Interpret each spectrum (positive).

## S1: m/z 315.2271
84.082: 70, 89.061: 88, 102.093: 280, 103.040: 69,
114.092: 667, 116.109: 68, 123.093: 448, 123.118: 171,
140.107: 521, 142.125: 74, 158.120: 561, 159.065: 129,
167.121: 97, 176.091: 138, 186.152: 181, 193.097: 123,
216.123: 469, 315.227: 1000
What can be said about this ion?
The ion at 158.120 would be the monomer if this is a proton-bound dimer. By mass alone: 158.120 C8H16NO2+, 142.125 C8H16NO+, 123.118 C9H15+, 123.093 C7H11N2+, 89.061 C4H9O2+, 84.082 C5H10N+. Tentative formulas, best first: C16H31N2O4+, score 0.47. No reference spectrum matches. tR 87 s.

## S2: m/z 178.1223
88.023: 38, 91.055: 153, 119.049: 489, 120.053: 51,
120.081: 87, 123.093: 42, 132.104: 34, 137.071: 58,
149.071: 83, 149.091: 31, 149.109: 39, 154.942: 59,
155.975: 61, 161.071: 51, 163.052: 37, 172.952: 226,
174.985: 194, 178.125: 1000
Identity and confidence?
Ion formula C11H16NO+; adduct and structure open. tR 85 s.

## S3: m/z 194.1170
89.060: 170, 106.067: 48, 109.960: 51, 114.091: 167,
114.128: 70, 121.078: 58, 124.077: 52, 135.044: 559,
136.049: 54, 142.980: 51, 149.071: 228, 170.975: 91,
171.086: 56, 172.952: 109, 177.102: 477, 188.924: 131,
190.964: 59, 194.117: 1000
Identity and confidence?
Ion formula C11H16NO2+; adduct and structure open. tR 87 s.

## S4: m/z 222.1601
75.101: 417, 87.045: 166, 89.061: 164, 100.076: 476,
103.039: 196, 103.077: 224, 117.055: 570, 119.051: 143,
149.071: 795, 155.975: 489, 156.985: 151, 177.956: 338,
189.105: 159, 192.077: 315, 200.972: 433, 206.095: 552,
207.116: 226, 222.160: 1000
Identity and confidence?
Ion C12H20N3O+, likely [M+H]+ of C12H19N3O; structure open. Much of the strong signal is not assigned to this ion. tR 74 s.

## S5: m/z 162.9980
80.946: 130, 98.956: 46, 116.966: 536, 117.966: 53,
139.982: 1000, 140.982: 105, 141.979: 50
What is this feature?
Likely inorganic or metal-containing ion. tR 92 s.

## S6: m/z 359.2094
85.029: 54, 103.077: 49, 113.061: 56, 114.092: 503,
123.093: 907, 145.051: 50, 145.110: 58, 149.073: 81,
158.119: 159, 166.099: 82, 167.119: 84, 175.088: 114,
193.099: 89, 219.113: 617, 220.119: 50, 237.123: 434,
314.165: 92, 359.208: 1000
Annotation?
By mass alone: 123.093 C7H11N2+, 85.029 C4H5O2+. No formula scored well. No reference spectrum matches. tR 98 s.

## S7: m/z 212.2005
81.071: 40 (C6H9+), 83.087: 19 (C6H11+), 86.098: 13 (C5H12N+), 88.077: 128 (C4H10NO+),
100.113: 69 (C6H14N+), 112.114: 51 (C7H14N+), 114.093: 46 (C6H12NO+ (C7H14 lost)), 114.129: 43 (C7H16N+ (C6H10O lost)),
115.125: 40, 130.123: 101 (C7H16NO+ (C6H10 lost)), 131.082: 11, 149.072: 13,
155.072: 12, 156.176: 19 (C10H22N+ (C3H4O lost)), 169.935: 14, 192.931: 13,
203.941: 13, 212.201: 1000 (C13H26NO+ precursor)
What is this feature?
Ion C13H26NO+, likely [M+H]+ of C13H25NO; structure open. tR 93 s.
Possible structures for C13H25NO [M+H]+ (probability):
N-cyclohexyl-N,4-dimethylpentanamide, CC(C)CCC(=O)N(C)C1CCCCC1: 0.13
not listed: 0.87

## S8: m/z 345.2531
114.092: 1000 (C6H12NO+), 115.096: 51, 155.072: 41, 345.253: 471 (C21H33N2O2+ precursor)
Which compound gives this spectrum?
Ion formula probably C21H33N2O2+. tR 97 s.

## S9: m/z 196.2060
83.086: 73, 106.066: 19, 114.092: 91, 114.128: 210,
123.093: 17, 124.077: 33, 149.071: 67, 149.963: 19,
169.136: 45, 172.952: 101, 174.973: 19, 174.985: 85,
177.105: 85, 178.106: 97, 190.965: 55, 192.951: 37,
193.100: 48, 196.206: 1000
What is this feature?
Tentatively N,N-Dicyclohexylmethylamine, CN(C1CCCCC1)C1CCCCC1 or a related isomer (C13H25N, [M+H]+). tR 82 s.

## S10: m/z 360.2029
81.071: 48 (C6H9+), 85.030: 121 (C4H5O2+), 102.092: 1000 (C5H12NO+), 114.092: 350 (C6H12NO+),
118.086: 670 (C5H12NO2+), 123.118: 157 (C9H15+), 145.051: 64 (C6H9O4+), 145.110: 825,
155.072: 48, 158.119: 42 (C8H16NO2+), 237.126: 65, 360.202: 489 (C17H30NO7+ precursor)
Best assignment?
Ion C17H30NO7+, likely [M+H]+ of C17H29NO7; structure open. This scan alone may not settle the call. tR 77 s.
Possible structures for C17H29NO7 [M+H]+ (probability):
CC1(C)CC(OC(=O)CC(CC(=O)O)C(=O)O)CC(C)(C)N1CCO (in silico): 0.11
not listed: 0.89

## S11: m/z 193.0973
89.061: 84, 121.078: 87 (C7H9N2+ (C3H4O2 lost)), 123.093: 52 (C7H11N2+ (C3H2O2 lost)), 132.082: 102 (C9H10N+ (CH3NO2 lost)),
135.044: 508 (C8H7O2+ (C2H6N2 lost)), 142.980: 104, 147.092: 116 (C9H11N2+ (CH2O2 lost)), 149.071: 167 (C8H9N2O+ (C2H4O lost)),
149.107: 106 (C9H13N2+ (CO2 lost)), 150.080: 66, 150.093: 72 (C9H12NO+ (HNCO lost)), 151.086: 108 (C8H11N2O+ (C2H2O lost)),
170.973: 134, 175.087: 205 (C10H11N2O+ (H2O lost)), 177.066: 251 (C9H9N2O2+ (CH4 lost)), 177.102: 1000,
188.927: 149, 193.097: 707 (C10H13N2O2+ precursor)
What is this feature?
Ion formula C10H13N2O2+; adduct and structure open. tR 78 s.

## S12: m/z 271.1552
106.065: 45 (C7H8N+), 108.068: 55, 114.092: 151 (C6H12NO+), 123.092: 1000 (C7H11N2+),
124.095: 85, 149.071: 55 (C8H9N2O+), 156.175: 238, 157.178: 54,
271.155: 71 (C15H19N4O+ precursor)
Which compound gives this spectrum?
Ion C15H19N4O+, likely [M+H]+ of C15H18N4O; structure open. tR 92 s.
Possible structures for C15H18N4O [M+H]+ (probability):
1,3-bis(5-amino-2-methylphenyl)urea, Cc1ccc(N)cc1NC(=O)Nc1cc(N)ccc1C: 0.45
1,3-bis(3-amino-4-methylphenyl)urea, Cc1ccc(NC(=O)Nc2ccc(C)c(N)c2)cc1N: 0.05
1,3-bis(3-amino-2-methylphenyl)urea, Cc1c(N)cccc1NC(=O)Nc1cccc(N)c1C: 0.03
not listed: 0.47

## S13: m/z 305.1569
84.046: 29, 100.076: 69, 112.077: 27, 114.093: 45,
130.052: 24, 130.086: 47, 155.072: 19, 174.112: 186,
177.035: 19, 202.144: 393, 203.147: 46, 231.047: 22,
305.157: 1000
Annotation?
Ion formula probably C12H26NaO7+. This scan alone may not settle the call. tR 79 s.

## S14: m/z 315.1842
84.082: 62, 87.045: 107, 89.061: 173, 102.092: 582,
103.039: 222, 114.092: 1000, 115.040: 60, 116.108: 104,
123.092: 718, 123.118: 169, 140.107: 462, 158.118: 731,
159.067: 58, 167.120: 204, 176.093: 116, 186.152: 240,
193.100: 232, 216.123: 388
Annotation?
Ion formula probably C16H27O6+. This spectrum alone may not be enough to confirm it. Much of the strong signal is not assigned to this ion. tR 89 s.

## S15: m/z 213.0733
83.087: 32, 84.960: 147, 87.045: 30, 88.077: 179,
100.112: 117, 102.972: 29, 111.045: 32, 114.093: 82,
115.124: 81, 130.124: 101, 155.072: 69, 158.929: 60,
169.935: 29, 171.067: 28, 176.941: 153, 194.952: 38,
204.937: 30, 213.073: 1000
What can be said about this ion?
Ion formula probably C8H14NaO5+. This scan alone may not settle the call. tR 75 s.

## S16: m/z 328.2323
89.060: 873 (C4H9O2+), 99.062: 42, 110.032: 42, 114.093: 275,
123.093: 56, 133.086: 543 (C6H13O3+), 134.090: 91, 177.100: 51,
177.115: 211, 250.798: 42, 283.175: 1000 (C12H27O7+ (C2H7N lost)), 284.181: 126,
285.182: 47, 289.823: 55, 319.781: 52
Annotation?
Ion formula probably C14H34NO7+. tR 87 s.

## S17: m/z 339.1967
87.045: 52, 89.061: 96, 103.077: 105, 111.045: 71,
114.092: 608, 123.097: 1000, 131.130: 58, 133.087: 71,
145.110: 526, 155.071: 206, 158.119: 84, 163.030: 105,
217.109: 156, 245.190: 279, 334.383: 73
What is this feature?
By mass alone: 131.130 C5H15N4+, 89.061 C4H9O2+, 87.045 C4H7O2+. No formula scored well. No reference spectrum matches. tR 77 s.

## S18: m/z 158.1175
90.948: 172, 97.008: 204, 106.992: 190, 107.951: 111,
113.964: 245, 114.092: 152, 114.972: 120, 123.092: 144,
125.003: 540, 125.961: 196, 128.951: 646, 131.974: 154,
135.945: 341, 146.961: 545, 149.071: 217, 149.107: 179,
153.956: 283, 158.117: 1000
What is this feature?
Ion formula probably C8H16NO2+. This spectrum alone may not be enough to confirm it. Much of the strong signal is not assigned to this ion. tR 92 s.

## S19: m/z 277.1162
89.061: 22 (C4H9O2+), 100.077: 40 (C5H10NO+), 114.093: 138 (C6H12NO+), 130.087: 43 (C6H12NO2+),
145.087: 75 (C7H13O3+), 149.023: 476 (C8H5O3+), 155.072: 35, 173.083: 39 (C8H13O4+),
174.115: 107 (C8H16NO3+), 213.925: 34, 219.058: 46, 236.102: 31,
244.934: 26, 253.883: 92, 254.915: 40, 260.106: 25,
272.923: 37, 277.116: 1000 (C12H18N2NaO4+ precursor)
Identity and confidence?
Tentatively Cc1ccc(NC(=O)OCCOCCO)cc1N or a related isomer (C12H18N2O4, [M+Na]+). This ion alone may not settle the call. tR 80 s.

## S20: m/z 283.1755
89.060: 1000 (C4H9O2+), 90.064: 51, 103.076: 41 (C5H11O2+), 114.092: 639,
133.088: 497 (C6H13O3+), 149.071: 216, 153.091: 351 (C9H13O2+), 158.118: 231,
170.156: 53, 177.112: 98 (C8H17O4+), 192.080: 51, 207.113: 201,
219.080: 45, 239.152: 73, 245.186: 131, 246.193: 51,
283.175: 111 (C12H27O7+ precursor)
Best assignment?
[M+H]+ of C12H26O7; best candidate, uncertain: Hexaethylene glycol, OCCOCCOCCOCCOCCOCCO. tR 97 s.
Possible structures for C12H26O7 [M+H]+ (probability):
Hexaethylene glycol, OCCOCCOCCOCCOCCOCCO: 0.61
OCCOCCOCCOCCOCCC(O)CO: 0.03
not listed: 0.36

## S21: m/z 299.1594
89.060: 1000 (C4H9O2+), 107.071: 113 (C4H11O3+), 114.092: 124 (C6H12NO+), 123.093: 48 (C7H11N2+),
133.086: 551 (C6H13O3+), 149.073: 90 (C8H9N2O+), 175.089: 165, 177.112: 124 (C8H17O4+),
185.167: 64 (C10H21N2O+), 193.097: 623 (C10H13N2O2+), 194.104: 82 (C7H16NO5+), 237.123: 104 (C12H17N2O3+ (C2H6O2 lost)),
239.149: 78, 283.175: 474, 299.160: 106 (C14H23N2O5+ precursor)
Best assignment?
Ion formula probably C14H23N2O5+. This scan alone may not settle the call. tR 84 s.

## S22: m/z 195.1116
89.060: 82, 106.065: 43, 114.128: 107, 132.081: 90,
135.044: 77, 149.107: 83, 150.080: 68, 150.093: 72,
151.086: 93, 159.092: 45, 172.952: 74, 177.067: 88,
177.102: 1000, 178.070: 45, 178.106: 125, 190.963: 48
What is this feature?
Precursor loses H2O to 177.102. Tentative formulas, best first: C10H15N2O2+, score 0.82. Top candidate: [M+H]+ of C10H14N2O2. Under C10H15N2O2+: peaks explained: 177.102 C10H13N2O+, 159.092 C10H11N2+, 151.086 C8H11N2O+, 150.093 C9H12NO+, 149.107 C9H13N2+, 135.044 C8H7O2+, 132.081 C9H10N+, 106.065 C7H8N+. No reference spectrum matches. tR 74 s.

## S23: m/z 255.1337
89.060: 185 (C4H9O2+), 107.070: 170 (C4H11O3+), 121.076: 50 (C7H9N2+), 149.071: 1000 (C8H9N2O+),
150.074: 98, 167.081: 43 (C8H11N2O2+ (C4H8O2 lost)), 193.097: 341 (C10H13N2O2+ (C2H6O2 lost)), 194.100: 46
What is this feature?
Tentatively Cc1ccc(NC(=O)OCCOCCO)cc1N or a related isomer (C12H18N2O4, [M+H]+). tR 80 s.
Possible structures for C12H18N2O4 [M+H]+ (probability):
Cc1ccc(NC(=O)OCCOCCO)cc1N: 0.39
Cc1ccc(N)cc1NC(=O)OCCOCCO: 0.21
Cc1c(N)cccc1NC(=O)OCCOCCO: 0.15
not listed: 0.25

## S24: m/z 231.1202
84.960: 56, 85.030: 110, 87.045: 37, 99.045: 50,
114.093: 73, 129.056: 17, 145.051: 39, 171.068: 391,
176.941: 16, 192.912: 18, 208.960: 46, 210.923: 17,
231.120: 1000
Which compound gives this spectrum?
Ion formula probably C9H20NaO5+. This ion alone may not settle the call. tR 86 s.

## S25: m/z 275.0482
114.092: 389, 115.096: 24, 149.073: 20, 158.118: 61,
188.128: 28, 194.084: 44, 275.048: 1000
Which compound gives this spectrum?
Ion formula C13H11N2O3S+; adduct and structure open. tR 95 s.

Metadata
Organism or sample type: Homo sapiens
Acquired on: Q Exactive
Study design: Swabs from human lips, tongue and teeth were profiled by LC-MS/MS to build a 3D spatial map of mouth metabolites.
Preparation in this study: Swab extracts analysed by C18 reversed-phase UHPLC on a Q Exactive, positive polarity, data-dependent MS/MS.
Method: C18 RP-UHPLC, Q Exactive, positive mode
Material: mouth swab
Project: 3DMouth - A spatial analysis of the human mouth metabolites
Keywords: Human, Swab, Mouth, Teeth
MassIVE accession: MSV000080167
